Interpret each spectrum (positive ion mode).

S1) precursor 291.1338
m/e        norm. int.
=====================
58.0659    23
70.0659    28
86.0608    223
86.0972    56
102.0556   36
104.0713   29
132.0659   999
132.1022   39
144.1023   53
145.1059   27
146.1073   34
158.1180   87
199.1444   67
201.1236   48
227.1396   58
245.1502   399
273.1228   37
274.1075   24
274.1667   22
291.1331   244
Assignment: The ion is C15H19N2O4+. A better scan would help confirm this. Retention time: 392 s.
Assigned peaks: 291.1331 precursor | 144.1023 C7H14NO2+ | 132.0659 C5H10NO3+ | 86.0972 C5H12N+ | 86.0608 C4H8NO+

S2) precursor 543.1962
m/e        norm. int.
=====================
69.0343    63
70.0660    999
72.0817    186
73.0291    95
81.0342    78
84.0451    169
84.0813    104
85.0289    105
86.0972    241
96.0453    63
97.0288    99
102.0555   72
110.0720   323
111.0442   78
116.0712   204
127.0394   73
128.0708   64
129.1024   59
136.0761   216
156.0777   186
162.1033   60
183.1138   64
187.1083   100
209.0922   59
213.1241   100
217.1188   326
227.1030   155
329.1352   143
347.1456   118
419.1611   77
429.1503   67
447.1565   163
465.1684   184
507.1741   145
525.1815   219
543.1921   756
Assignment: Small ions: 162.1033 C9H12N3+, 156.0777 C6H10N3O2+, 136.0761 C8H10NO+, 127.0394 C6H7O3+, 116.0712 C5H10NO2+, 110.0720 C5H8N3+, 102.0555 C4H8NO2+, 97.0288 C5H5O2+, 96.0453 C5H6NO+, 86.0972 C5H12N+, 85.0289 C4H5O2+, 84.0813 C5H10N+, 84.0451 C4H6NO+, 81.0342 C5H5O+, 73.0291 C3H5O2+, 72.0817 C4H10N+, 70.0660 C4H8N+, 69.0343 C4H5O+. Retention time: 393 s.

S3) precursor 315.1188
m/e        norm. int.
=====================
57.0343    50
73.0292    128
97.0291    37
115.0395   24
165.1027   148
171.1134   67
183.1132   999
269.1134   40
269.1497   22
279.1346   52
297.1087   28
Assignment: C13H19N2O7+; most likely C13H18N2O7 as [M+H]+. No structure assigned. Retention time: 392 s.
Assigned peaks: 183.1132 C9H15N2O2+ | 171.1134 C8H15N2O2+ | 165.1027 C9H13N2O+ | 73.0292 C3H5O2+ | 57.0343 C3H5O+
Ranked candidates for C13H18N2O7 [M+H]+: 2-(4-ethoxy-2-nitroanilino)oxane-3,4,5-triol, CCOc1ccc(NC2OCC(O)C(O)C2O)c([N+](=O)[O-])c1 (0.28) | none of these (0.72)

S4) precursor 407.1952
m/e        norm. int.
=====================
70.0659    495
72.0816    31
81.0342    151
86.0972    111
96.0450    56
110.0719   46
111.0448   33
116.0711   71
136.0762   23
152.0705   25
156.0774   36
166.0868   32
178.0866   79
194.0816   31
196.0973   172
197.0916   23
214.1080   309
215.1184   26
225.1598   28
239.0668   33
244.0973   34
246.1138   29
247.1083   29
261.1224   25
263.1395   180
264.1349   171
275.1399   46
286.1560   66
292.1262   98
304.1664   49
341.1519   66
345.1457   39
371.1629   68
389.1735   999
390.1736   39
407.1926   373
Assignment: Small ions: 116.0711 C5H10NO2+, 96.0450 C5H6NO+, 86.0972 C5H12N+, 81.0342 C5H5O+, 70.0659 C4H8N+. Retention time: 393 s.

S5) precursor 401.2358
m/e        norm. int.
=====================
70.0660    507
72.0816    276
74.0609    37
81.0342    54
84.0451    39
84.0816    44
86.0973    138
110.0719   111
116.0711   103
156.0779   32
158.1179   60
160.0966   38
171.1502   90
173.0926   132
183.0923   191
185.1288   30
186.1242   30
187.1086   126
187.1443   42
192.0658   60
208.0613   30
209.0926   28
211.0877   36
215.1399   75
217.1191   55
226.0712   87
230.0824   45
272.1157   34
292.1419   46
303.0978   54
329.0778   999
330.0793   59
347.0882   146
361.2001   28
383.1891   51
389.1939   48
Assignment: Small ions: 173.0926 C7H13N2O3+, 171.1502 C9H19N2O+, 158.1179 C8H16NO2+, 116.0711 C5H10NO2+, 110.0719 C5H8N3+, 86.0973 C5H12N+, 81.0342 C5H5O+, 72.0816 C4H10N+, 70.0660 C4H8N+. Retention time: 392 s.

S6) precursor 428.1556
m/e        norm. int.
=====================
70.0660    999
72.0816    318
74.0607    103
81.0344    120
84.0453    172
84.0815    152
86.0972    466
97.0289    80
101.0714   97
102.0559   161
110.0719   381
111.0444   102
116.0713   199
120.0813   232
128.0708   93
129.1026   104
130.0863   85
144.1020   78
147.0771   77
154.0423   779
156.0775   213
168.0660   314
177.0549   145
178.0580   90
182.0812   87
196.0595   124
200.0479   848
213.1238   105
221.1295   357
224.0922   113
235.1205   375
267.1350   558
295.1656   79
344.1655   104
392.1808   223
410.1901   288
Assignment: Neutral losses: HCl to 392.1808. Small ions: 168.0660 C8H10NO3+, 156.0775 C6H10N3O2+, 147.0771 C5H11N2O3+, 129.1026 C6H13N2O+, 120.0813 C8H10N+, 116.0713 C5H10NO2+, 111.0444 C6H7O2+, 110.0719 C5H8N3+, 102.0559 C4H8NO2+, 101.0714 C4H9N2O+, 97.0289 C5H5O2+, 86.0972 C5H12N+, 84.0815 C5H10N+, 84.0453 C4H6NO+, 81.0344 C5H5O+, 74.0607 C3H8NO+, 72.0816 C4H10N+, 70.0660 C4H8N+. Retention time: 392 s.

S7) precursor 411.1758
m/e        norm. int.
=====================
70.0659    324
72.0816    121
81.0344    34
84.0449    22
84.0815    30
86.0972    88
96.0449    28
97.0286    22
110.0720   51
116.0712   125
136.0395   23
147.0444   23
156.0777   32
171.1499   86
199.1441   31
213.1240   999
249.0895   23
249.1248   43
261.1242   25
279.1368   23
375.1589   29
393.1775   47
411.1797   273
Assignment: Tentative composition C19H27N2O8+. Another ion of the same compound would help confirm this. Retention time: 393 s.
Assigned peaks: 411.1797 precursor | 249.1248 C13H17N2O3+ | 213.1240 C10H17N2O3+ | 171.1499 C9H19N2O+ | 116.0712 C5H10NO2+ | 86.0972 C5H12N+ | 72.0816 C4H10N+ | 70.0659 C4H8N+

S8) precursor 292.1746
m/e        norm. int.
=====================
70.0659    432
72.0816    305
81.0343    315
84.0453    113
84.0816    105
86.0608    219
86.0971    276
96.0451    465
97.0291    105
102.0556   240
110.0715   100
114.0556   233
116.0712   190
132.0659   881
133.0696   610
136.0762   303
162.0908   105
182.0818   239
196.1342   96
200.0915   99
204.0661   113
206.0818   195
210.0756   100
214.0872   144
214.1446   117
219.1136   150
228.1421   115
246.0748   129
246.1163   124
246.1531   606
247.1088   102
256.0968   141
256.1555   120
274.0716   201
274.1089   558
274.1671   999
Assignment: Tentative composition C13H26NO6+. Retention time: 392 s.
Assigned peaks: 274.1671 C13H24NO5+ (H2O lost) | 256.1555 C13H22NO4+ (2 H2O lost) | 214.1446 C11H20NO3+ (C2H6O3 lost) | 196.1342 C11H18NO2+ (C2H8O4 lost) | 136.0762 C8H10NO+ | 132.0659 C5H10NO3+ | 116.0712 C5H10NO2+ | 114.0556 C5H8NO2+ | 102.0556 C4H8NO2+ | 97.0291 C5H5O2+ | 96.0451 C5H6NO+ | 86.0971 C5H12N+ | 86.0608 C4H8NO+ | 84.0816 C5H10N+ | 84.0453 C4H6NO+ | 81.0343 C5H5O+ | 72.0816 C4H10N+ | 70.0659 C4H8N+

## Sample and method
Source given for the study: cereal vinegar sediment (food)
Mass spectrometer: Q Exactive HF-X
Preparation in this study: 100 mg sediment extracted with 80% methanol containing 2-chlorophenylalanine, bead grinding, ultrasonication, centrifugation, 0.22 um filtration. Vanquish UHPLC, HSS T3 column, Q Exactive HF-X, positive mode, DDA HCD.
Study design: Untargeted LC-MS/MS profiling of the metabolite composition of cereal vinegar sediment, a precipitate from traditional grain vinegar. Runs are replicate extracts of the same sediment in positive mode; the hepatoprotective mouse study is not part of these runs.
Material: cereal vinegar sediment
Method: positive mode, HSS T3, Q Exactive HF-X
Extract: 80% methanol
Project: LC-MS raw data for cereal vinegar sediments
